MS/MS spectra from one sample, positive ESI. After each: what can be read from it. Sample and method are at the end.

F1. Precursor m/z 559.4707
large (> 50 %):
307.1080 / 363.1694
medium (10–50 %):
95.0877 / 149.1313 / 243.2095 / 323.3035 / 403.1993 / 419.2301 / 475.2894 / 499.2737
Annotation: Ion formula probably C36H63O4+. Much of the strong signal is not assigned to this ion. Retention 8.8 min.

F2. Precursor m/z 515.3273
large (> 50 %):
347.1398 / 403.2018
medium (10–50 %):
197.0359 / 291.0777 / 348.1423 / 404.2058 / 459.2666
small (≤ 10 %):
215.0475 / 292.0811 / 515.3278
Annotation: Losses from the precursor: C4H8 to 459.2666. Ion C31H48O4P+, likely [M+H]+ of C31H47O4P; structure open. Retention 8.2 min.
Structure candidates for C31H47O4P [M+H]+, most likely first: CC(=O)CP(=O)(Oc1ccc(C(C)(C)C)cc1C(C)(C)C)Oc1ccc(C(C)(C)C)cc1C(C)(C)C (in silico): 6%; CC(C)(C)c1cc2c(c(C(C)(C)C)c1)OP(=O)(O)Oc1c(cc(C(C)(C)C)cc1C(C)(C)C)CCC2: 6%; not listed: 88%

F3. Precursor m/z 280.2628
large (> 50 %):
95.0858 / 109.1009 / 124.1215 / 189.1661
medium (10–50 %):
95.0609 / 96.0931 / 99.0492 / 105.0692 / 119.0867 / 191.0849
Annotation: Fragment formulas: 119.0867 C9H11+, 109.1009 C8H13+, 95.0858 C7H11+. Composition C18H34NO+; not identified further. Much of the strong signal is not assigned to this ion. Retention 6.9 min.

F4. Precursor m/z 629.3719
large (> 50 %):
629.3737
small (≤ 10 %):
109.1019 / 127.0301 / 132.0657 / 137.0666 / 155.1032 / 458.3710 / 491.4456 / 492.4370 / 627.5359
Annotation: By mass alone: 132.0657 C5H10NO3+, 109.1019 C8H13+. No confident formula. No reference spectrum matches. Retention 9.6 min.

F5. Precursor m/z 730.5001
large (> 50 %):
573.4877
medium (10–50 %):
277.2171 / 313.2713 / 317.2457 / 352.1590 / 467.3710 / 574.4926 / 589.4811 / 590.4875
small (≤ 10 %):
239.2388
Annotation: Losses from the precursor: C2H8NO4P to 589.4811. Ion formula probably C39H73NO9P+. Another ion of the same compound would help confirm this. Retention 8.2 min.

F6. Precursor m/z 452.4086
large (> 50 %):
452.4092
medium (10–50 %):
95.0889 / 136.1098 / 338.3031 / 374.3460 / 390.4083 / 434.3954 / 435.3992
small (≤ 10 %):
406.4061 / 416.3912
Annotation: Losses from the precursor: CH2O2 to 406.4061. Fragment formulas: 416.3912 C28H50NO+, 406.4061 C27H52NO+, 390.4083 C27H52N+. Ion formula probably C28H54NO3+. Retention 8.2 min.

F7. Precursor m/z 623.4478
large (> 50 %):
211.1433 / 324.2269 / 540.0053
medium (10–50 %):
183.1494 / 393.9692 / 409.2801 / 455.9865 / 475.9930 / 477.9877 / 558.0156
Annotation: Fragments: 409.2801 C21H37N4O4+, 183.1494 C10H19N2O+. Ion formula probably C32H59N6O6+. Retention 6.0 min.

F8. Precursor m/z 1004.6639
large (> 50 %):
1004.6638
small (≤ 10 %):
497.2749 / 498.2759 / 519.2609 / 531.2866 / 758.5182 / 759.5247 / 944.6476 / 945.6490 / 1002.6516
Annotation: Losses from the precursor: C2H4O2 to 944.6476. No confident formula. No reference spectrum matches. Retention 7.0 min.

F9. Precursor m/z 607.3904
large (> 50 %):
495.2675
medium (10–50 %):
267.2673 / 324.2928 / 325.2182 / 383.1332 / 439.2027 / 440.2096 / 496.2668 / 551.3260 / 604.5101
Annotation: Main product ions: 495.2675 C30H40O4P+, 439.2027 C26H32O4P+, 267.2673 C18H35O+. Ion formula probably C38H56O4P+. Retention 9.6 min.

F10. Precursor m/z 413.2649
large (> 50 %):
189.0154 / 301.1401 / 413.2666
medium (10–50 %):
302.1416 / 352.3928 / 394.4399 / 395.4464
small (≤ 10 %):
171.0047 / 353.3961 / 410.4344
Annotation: Fragment formulas: 301.1401 C16H22NaO4+, 189.0154 C8H6NaO4+. Tentatively Dioctyl Phthalate, CCCCCCCCOC(=O)c1ccccc1C(=O)OCCCCCCCC or a related isomer (C24H38O4, [M+Na]+). Retention 8.4 min.
Structure candidates for C24H38O4 [M+Na]+, most likely first: Dioctyl Phthalate, CCCCCCCCOC(=O)c1ccccc1C(=O)OCCCCCCCC: 57%; Diisooctyl phthalate, CC(C)CCCCCOC(=O)c1ccccc1C(=O)OCCCCCC(C)C: 11%; not listed: 32%

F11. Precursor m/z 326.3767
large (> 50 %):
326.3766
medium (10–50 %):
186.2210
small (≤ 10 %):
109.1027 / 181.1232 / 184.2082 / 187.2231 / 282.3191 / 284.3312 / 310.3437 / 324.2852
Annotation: Losses from the precursor: C3H6 to 284.3312. Tentatively Didecyl-dimethylammonium, CCCCCCCCCC[N+](C)(C)CCCCCCCCCC or a related isomer (C22H48N, [M]+). Likely class: Organonitrogen compounds. Retention 6.8 min.
Structure candidates for C22H48N [M]+, most likely first: Didecyl-dimethylammonium, CCCCCCCCCC[N+](C)(C)CCCCCCCCCC: 43%; not listed: 57%

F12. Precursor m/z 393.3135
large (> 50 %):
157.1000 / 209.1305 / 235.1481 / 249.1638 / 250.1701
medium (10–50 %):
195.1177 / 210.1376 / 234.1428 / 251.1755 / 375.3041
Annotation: Losses from the precursor: H2O to 375.3041. Ion formula probably C28H41O+. A better scan would help confirm this. Retention 7.4 min.

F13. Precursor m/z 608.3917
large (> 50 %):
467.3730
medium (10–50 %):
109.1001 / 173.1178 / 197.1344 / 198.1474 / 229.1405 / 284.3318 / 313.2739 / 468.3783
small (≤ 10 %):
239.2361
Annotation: Losses from the precursor: C2H8NO4P to 467.3730. Fragment formulas: 467.3730 C28H51O5+, 173.1178 C9H17O3+. Likely the lipid PE 25:1;O (C30H58NO9P, [M+H]+). Retention 6.8 min.

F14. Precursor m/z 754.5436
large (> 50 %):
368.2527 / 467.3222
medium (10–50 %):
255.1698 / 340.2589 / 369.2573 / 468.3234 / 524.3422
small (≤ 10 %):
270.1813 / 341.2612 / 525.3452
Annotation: Tentatively Hypocrin NPDG C, CCCCCCCC(=O)NC(C)(C)C(=O)NCC(=O)NC(CC(C)C)C(=O)NC(C)(C)C(=O)NCC(=O)NC(C(=O)NC(CO)CC(C)C)C(C)CC or a related isomer (C38H71N7O8, [M+H]+). Retention 6.0 min.

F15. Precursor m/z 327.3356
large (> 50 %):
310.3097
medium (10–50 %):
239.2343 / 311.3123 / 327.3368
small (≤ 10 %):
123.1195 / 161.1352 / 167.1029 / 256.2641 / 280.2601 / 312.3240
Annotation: Losses from the precursor: NH3 to 310.3097. Tentative formulas, best first: C20H43N2O+ (29% of fragment height). The first would be C20H42N2O as [M+H]+. Assuming C20H43N2O+: fragment formulas: 310.3097 C20H40NO+, 256.2641 C16H34NO+. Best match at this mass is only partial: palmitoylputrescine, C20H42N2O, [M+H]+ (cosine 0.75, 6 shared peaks). Retention 5.9 min.

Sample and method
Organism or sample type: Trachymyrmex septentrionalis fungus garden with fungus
Acquired on: maXis
Study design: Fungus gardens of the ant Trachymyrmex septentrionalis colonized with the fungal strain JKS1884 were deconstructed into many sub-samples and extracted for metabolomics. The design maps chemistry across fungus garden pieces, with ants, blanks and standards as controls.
Material: fungus garden
Strain: JKS1884
Method: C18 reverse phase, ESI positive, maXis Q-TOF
Extract: dichloromethane-methanol 2:1
Project: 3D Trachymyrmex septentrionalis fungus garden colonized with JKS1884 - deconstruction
